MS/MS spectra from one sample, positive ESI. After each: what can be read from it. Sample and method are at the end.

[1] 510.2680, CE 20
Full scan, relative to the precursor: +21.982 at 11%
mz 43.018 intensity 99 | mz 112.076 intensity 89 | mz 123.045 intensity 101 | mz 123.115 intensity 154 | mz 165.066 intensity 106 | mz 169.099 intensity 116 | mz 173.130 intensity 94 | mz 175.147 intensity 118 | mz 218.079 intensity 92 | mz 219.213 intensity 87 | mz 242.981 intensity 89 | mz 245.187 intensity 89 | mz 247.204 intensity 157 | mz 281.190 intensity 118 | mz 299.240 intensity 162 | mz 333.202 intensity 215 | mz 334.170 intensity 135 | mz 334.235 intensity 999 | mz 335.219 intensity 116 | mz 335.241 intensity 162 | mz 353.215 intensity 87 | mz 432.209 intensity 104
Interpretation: Tentative composition C26H40NO9+. A better scan would help confirm this. RT 11.2 min.

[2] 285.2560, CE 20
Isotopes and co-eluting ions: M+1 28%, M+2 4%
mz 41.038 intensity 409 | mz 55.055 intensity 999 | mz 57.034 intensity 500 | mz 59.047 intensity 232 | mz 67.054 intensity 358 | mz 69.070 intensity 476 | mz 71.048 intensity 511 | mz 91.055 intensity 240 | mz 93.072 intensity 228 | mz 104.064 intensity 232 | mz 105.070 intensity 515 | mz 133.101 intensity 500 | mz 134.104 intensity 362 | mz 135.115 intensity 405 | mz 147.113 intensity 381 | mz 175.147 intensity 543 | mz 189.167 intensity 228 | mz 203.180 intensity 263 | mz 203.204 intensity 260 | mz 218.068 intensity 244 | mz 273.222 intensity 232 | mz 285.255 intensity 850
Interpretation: Tentative composition C21H33+. RT 11.2 min.

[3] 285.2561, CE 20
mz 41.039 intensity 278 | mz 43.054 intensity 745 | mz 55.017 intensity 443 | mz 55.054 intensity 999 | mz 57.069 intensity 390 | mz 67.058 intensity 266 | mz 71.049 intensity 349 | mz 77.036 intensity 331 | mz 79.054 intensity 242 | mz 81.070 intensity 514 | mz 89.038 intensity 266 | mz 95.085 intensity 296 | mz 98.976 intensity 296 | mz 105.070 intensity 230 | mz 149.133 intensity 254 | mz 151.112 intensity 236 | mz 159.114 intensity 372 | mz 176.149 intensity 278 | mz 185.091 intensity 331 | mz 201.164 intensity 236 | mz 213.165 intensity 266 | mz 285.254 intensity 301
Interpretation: Tentative composition C21H33+. A better scan would help confirm this. The spectrum may be mixed. RT 11.2 min.
Peak assignments: 285.254 C21H33+ precursor | 201.164 C15H21+ (loss of C6H12) | 149.133 C11H17+ (loss of C10H16) | 105.070 C8H9+ (loss of C13H24) | 95.085 C7H11+ (loss of C14H22) | 89.038 C7H5+ (loss of C14H28) | 81.070 C6H9+ | 79.054 C6H7+ | 57.069 C4H9+ | 55.054 C4H7+ | 43.054 C3H7+ | 41.039 C3H5+

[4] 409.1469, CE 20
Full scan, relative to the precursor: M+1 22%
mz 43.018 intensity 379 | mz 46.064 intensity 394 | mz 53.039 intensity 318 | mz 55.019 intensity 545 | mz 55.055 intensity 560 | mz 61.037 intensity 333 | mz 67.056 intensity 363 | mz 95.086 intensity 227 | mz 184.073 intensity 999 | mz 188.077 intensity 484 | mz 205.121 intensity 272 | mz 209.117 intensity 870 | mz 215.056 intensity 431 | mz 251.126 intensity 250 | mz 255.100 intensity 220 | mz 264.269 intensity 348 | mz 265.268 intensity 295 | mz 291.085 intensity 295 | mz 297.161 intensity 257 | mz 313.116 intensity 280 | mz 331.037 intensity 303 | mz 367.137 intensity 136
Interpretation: Mass differences fit C2H2O to 367.137. By mass alone: 55.055 C4H7+, 53.039 C4H5+, 46.064 C2H8N+, 43.018 C2H3O+. RT 11.2 min.

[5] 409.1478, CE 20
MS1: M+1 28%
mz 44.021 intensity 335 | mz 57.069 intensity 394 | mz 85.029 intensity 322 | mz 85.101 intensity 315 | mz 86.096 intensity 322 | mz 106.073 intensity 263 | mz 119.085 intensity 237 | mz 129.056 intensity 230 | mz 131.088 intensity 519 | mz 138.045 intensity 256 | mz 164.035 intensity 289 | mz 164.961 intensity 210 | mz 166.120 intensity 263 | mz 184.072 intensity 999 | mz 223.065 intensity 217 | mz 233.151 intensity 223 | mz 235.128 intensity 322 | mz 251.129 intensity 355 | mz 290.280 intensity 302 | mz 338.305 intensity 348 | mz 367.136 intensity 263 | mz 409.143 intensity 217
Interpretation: By mass alone: 119.085 C9H11+, 86.096 C5H12N+, 85.101 C6H13+, 57.069 C4H9+. RT 11.2 min.

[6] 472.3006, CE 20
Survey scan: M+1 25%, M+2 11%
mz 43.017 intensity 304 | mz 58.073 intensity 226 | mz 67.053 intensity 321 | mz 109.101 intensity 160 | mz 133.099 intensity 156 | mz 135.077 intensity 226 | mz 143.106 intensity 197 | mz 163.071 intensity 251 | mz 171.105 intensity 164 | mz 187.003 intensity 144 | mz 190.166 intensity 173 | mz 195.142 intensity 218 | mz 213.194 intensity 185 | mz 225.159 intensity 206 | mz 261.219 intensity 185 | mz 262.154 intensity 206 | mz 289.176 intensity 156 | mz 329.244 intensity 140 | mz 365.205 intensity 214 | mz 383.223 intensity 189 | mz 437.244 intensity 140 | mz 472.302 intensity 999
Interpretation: By mass alone: 143.106 C8H15O2+, 109.101 C8H13+, 43.017 C2H3O+. RT 11.2 min.

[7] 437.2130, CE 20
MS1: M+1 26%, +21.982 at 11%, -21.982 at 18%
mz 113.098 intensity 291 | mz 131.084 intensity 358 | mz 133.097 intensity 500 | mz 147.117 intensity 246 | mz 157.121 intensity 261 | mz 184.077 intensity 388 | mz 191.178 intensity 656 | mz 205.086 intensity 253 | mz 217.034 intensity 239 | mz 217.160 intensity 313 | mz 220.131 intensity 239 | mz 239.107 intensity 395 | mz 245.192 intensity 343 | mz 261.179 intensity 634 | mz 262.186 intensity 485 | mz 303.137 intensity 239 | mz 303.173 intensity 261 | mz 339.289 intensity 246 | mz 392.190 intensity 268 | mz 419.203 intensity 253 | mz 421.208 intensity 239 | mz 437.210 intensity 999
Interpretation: Mass differences fit H2O to 419.203. By mass alone: 147.117 C11H15+, 133.097 C5H13N2O2+. RT 11.2 min.

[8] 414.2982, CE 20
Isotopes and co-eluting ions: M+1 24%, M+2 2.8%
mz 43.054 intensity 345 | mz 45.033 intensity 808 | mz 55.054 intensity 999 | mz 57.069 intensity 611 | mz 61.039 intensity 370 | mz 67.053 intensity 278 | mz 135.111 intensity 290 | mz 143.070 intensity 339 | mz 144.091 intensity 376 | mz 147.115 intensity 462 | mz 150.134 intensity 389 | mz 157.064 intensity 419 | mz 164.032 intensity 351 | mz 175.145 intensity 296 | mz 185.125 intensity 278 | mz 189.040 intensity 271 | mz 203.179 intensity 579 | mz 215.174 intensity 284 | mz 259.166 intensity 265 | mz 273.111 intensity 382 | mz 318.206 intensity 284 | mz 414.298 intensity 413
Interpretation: Tentative composition C26H40NO3+. Another ion of the same compound would help confirm this. RT 11.2 min.

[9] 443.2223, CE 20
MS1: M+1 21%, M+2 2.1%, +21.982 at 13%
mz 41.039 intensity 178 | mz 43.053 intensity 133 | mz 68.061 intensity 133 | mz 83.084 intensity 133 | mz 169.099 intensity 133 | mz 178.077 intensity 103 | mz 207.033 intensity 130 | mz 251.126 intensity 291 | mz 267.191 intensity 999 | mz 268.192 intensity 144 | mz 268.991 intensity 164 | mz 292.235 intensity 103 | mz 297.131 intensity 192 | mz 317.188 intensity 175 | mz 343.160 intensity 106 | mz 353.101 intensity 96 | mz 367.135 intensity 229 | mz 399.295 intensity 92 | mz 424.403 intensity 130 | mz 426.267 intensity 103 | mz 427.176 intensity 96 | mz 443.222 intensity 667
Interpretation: Mass differences fit C6H8O6 to 267.191. By mass alone: 41.039 C3H5+. RT 11.2 min.

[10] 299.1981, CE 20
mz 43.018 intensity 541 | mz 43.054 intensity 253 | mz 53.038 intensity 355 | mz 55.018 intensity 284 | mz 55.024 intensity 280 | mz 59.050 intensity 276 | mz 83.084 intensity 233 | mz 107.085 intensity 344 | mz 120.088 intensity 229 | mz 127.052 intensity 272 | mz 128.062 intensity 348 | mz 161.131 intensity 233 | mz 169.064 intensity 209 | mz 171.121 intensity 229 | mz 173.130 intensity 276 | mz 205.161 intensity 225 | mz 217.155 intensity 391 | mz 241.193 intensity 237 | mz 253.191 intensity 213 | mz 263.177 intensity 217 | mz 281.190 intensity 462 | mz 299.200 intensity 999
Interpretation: Tentative composition C20H27O2+. A better scan would help confirm this. The spectrum may be mixed. RT 11.2 min.

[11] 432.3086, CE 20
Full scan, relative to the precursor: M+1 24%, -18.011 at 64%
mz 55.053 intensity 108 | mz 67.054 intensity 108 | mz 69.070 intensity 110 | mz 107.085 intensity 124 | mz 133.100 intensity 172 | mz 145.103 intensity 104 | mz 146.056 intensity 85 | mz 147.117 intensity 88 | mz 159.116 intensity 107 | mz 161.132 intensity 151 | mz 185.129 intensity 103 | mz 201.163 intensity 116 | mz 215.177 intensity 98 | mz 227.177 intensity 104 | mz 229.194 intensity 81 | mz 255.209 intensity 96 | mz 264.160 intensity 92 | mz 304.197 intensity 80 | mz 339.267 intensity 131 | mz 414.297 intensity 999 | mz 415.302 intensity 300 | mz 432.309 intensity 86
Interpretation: Tentatively glycodeoxycholic acid, CC(CCC(=O)NCC(=O)O)C1CCC2C3CCC4CC(O)CCC4(C)C3CC(O)C12C or a related isomer (C26H43NO5, [M+H-H2O]+). RT 11.2 min.
Peak assignments: 432.309 C26H42NO4+ precursor | 414.297 C26H40NO3+ (loss of H2O) | 339.267 C24H35O+ (loss of C2H7NO3) | 255.209 C19H27+ (loss of C7H15NO4) | 229.194 C17H25+ | 201.163 C15H21+ | 161.132 C12H17+ | 159.116 C12H15+ | 133.100 C10H13+ | 107.085 C8H11+ | 69.070 C5H9+ | 67.054 C5H7+ | 55.053 C4H7+

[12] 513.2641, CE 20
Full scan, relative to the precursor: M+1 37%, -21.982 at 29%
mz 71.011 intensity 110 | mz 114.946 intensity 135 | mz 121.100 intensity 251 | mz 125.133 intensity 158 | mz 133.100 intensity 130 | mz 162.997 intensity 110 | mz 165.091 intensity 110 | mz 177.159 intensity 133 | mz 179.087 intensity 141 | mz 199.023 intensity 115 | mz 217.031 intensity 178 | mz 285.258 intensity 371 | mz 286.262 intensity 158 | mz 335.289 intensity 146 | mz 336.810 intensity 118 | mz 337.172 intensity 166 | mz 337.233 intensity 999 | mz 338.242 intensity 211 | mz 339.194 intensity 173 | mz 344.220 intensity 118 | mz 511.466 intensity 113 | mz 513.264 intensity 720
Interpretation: Mass differences fit C6H8O6 to 337.233. By mass alone: 165.091 C10H13O2+, 133.100 C10H13+, 125.133 C9H17+, 121.100 C9H13+. RT 11.2 min.

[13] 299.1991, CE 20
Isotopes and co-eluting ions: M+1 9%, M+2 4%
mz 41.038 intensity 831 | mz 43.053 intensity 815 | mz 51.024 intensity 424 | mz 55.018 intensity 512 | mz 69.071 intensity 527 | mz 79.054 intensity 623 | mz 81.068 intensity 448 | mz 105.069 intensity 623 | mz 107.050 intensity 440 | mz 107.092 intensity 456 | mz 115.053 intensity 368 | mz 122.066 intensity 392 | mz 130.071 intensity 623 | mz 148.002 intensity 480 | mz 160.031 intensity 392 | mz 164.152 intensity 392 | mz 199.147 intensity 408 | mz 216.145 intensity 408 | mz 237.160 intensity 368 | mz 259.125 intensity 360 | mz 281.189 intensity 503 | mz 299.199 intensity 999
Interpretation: Tentative composition C20H27O2+. RT 11.2 min.
Peak assignments: 299.199 C20H27O2+ precursor | 281.189 C20H25O+ (loss of H2O) | 199.147 C15H19+ (loss of C5H8O2) | 115.053 C9H7+ (loss of C11H20O2) | 105.069 C8H9+ (loss of C12H18O2) | 79.054 C6H7+ | 55.018 C3H3O+ | 51.024 C4H3+ | 43.053 C3H7+ | 41.038 C3H5+
Structure candidates, most likely first: 9% 15-deoxy-PGJ2, CCCCCC=CC=C1C(=O)C=CC1CC=CCCCC(=O)O as [M+H-H2O]+ | 6% Norethynodrel, C#CC1(O)CCC2C3CCC4=C(CCC(=O)C4)C3CCC21C as [M+H]+ | 3% Norethindrone, C#CC1(O)CCC2C3CCC4=CC(=O)CCC4C3CCC21C as [M+H]+ | 82% none of these

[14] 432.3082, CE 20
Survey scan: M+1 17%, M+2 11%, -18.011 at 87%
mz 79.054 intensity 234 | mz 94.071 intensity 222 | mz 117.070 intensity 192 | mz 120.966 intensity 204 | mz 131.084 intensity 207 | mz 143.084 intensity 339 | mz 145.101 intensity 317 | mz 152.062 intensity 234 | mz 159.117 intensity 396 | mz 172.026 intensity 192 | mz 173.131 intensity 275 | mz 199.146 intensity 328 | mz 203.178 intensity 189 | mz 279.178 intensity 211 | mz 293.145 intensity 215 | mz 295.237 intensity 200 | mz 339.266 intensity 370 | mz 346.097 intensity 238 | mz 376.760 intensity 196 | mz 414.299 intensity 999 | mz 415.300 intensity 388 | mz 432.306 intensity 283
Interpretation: Tentative composition C26H42NO4+. RT 11.2 min.

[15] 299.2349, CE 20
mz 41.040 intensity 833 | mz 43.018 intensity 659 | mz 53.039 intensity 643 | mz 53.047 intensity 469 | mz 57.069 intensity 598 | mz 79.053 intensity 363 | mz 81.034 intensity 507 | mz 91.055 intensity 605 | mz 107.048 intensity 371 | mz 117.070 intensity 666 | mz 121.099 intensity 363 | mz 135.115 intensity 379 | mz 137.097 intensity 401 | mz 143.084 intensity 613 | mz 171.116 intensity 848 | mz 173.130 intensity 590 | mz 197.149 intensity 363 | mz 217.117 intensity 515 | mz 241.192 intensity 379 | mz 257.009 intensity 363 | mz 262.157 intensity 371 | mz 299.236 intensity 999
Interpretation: Tentative composition C21H31O+. A better scan would help confirm this. Much of the strong signal is not assigned to this ion. The spectrum may be mixed. RT 11.2 min.

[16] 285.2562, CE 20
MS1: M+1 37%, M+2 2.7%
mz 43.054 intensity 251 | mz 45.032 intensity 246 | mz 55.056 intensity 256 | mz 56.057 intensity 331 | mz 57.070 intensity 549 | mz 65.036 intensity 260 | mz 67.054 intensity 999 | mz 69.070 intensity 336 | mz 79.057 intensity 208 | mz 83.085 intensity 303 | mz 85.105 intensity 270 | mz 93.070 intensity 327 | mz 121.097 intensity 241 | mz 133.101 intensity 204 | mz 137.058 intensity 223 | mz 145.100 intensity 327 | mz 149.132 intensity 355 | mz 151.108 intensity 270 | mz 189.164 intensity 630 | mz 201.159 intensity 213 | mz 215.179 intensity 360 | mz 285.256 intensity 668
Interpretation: Tentative composition C21H33+. RT 11.2 min.
Peak assignments: 285.256 C21H33+ precursor | 215.179 C16H23+ (loss of C5H10) | 189.164 C14H21+ (loss of C7H12) | 149.132 C11H17+ (loss of C10H16) | 145.100 C11H13+ (loss of C10H20) | 133.101 C10H13+ (loss of C11H20) | 93.070 C7H9+ (loss of C14H24) | 83.085 C6H11+ | 69.070 C5H9+ | 67.054 C5H7+ | 57.070 C4H9+ | 43.054 C3H7+

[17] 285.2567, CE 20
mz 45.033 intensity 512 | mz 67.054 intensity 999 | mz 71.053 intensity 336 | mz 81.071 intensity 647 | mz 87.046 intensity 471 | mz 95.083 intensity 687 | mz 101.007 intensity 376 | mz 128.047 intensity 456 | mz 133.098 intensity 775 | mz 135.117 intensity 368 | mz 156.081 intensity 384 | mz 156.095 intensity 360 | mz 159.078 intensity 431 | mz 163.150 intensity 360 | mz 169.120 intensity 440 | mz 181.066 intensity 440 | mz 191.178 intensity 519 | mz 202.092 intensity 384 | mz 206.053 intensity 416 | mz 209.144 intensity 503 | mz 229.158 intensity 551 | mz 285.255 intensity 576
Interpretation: Tentative composition C21H33+. A better scan would help confirm this. Much of the strong signal is not assigned to this ion. The spectrum may be mixed. RT 11.2 min.

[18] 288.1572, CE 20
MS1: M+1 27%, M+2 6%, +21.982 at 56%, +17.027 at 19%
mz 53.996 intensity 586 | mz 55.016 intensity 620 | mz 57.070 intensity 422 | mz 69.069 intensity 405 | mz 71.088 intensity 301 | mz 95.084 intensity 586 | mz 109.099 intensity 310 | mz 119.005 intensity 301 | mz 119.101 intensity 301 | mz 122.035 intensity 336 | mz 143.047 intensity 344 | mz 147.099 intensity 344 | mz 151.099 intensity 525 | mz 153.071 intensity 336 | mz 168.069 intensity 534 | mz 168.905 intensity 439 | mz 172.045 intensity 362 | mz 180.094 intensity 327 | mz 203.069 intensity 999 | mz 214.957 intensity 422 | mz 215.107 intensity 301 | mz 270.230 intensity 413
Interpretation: Tentative composition C17H22NO3+. A better scan would help confirm this. Much of the strong signal is not assigned to this ion. RT 11.2 min.

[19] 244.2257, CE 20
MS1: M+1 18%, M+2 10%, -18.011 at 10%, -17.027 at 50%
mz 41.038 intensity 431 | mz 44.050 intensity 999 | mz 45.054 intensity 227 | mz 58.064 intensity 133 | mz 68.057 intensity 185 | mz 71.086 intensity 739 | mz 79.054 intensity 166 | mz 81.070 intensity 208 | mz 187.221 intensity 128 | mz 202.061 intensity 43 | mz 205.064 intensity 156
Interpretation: Tentative composition C14H30NO2+. RT 11.2 min.
Peak assignments: 81.070 C6H9+ (loss of C8H21NO2) | 79.054 C6H7+ (loss of C8H23NO2) | 71.086 C5H11+ (loss of C9H19NO2) | 44.050 C2H6N+ | 41.038 C3H5+

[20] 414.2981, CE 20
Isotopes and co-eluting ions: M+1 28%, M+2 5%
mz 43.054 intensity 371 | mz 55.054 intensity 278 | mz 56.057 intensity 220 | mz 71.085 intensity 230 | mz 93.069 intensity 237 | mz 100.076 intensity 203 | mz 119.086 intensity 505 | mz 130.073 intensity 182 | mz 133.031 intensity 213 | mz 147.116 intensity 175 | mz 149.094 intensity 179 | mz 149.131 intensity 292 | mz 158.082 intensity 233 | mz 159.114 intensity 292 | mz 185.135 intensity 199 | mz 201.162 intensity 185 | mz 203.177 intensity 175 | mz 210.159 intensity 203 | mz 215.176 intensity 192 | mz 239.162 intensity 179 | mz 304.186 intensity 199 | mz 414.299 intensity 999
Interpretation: Tentative composition C26H40NO3+. RT 11.2 min.

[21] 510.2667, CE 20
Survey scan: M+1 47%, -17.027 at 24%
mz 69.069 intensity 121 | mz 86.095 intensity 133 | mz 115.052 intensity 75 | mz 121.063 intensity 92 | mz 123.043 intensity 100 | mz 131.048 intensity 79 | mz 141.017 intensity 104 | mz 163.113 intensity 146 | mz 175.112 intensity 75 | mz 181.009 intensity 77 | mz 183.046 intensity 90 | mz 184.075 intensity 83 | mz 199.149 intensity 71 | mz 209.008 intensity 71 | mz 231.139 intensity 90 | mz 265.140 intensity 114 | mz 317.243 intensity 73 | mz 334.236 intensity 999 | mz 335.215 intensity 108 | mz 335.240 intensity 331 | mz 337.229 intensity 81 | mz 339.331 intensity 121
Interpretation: Tentative composition C26H40NO9+. RT 11.2 min.
Peak assignments: 334.236 C20H32NO3+ (loss of C6H8O6) | 209.008 C9H5O6+ | 184.075 C12H10NO+ | 175.112 C12H15O+ | 141.017 C6H5O4+ | 131.048 C9H7O+ | 123.043 C7H7O2+ | 69.069 C5H9+

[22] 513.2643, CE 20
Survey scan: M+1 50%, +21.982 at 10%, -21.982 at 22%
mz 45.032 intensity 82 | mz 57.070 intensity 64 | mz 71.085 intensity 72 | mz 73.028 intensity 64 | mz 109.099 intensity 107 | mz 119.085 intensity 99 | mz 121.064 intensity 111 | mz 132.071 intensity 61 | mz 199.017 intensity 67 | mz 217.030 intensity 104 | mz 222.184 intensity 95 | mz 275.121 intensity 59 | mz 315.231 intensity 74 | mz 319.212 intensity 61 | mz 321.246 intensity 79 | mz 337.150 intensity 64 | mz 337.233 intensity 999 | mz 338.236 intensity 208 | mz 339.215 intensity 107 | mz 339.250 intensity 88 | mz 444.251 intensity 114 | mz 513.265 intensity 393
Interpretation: Tentative composition C24H42NaO10+. RT 11.2 min.
Peak assignments: 513.265 C24H42NaO10+ precursor | 339.250 C18H36NaO4+ (loss of C6H6O6) | 339.215 C19H31O5+ (loss of C5H11NaO5) | 337.233 C18H34NaO4+ (loss of C6H8O6) | 315.231 C21H31O2+ (loss of C3H11NaO8) | 217.030 C6H10NaO7+ | 121.064 C8H9O+ | 119.085 C9H11+ | 73.028 C3H5O2+ | 71.085 C5H11+ | 57.070 C4H9+

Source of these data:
Organism: Homo sapiens
Acquired on: Bruker TIMS tof MS
Study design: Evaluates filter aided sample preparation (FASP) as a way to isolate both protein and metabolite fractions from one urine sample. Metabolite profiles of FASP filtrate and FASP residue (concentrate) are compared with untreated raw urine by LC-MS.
Material: urine
Extract: FASP residue (concentrate)
Sample metadata: chromatography: Reversed phase; Bruker Intensity Solo 1.8 C18-2 (2.1 × 100 mm 1.8 μm 90 Å)
Title: Evaluation of FASP protocol for a mass spectrometry based multiomics analysis of urine sample
